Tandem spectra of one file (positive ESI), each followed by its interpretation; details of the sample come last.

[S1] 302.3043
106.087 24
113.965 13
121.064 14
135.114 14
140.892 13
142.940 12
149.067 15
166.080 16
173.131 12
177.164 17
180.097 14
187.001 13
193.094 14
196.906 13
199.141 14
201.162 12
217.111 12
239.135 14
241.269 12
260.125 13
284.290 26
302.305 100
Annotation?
Best ion formula, uncertain: C18H40NO2+. Some main peaks are unassigned, so the spectrum may be mixed. Retention 1088 s.

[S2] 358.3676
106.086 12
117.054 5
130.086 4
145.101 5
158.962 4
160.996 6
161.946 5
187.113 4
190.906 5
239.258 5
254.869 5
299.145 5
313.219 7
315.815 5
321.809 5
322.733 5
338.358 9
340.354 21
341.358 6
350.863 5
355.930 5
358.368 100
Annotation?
Best ion formula, uncertain: C22H48NO2+. This scan alone may not settle the call. Retention 1109 s.

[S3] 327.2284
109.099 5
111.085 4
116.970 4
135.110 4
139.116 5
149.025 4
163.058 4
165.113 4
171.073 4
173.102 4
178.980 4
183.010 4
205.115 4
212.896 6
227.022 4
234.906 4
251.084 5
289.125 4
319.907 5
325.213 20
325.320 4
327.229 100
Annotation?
Best ion formula, uncertain: C20H32NaO2+. This ion alone may not settle the call. Retention 1117 s.

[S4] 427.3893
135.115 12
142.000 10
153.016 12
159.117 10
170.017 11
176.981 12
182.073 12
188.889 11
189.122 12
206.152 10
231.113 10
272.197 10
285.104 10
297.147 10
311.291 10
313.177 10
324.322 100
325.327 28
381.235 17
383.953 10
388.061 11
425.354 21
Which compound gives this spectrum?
Peaks explained: 324.322 C21H42NO+, 189.122 C8H17N2O3+, 135.115 C5H15N2O2+. Best ion formula, uncertain: C25H51N2O3+. Retention 1121 s.

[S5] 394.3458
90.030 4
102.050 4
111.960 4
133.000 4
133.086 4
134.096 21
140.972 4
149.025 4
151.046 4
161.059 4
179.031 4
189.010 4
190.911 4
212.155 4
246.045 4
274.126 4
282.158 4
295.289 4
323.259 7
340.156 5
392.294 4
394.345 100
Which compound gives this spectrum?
Best ion formula, uncertain: C28H44N+. This scan alone may not settle the call. Retention 1132 s.

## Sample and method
Organism or sample type: Homo sapiens
Instrument: maXis
Study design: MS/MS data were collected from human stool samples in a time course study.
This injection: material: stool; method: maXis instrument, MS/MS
Project: Human Stool Study from Human Stool
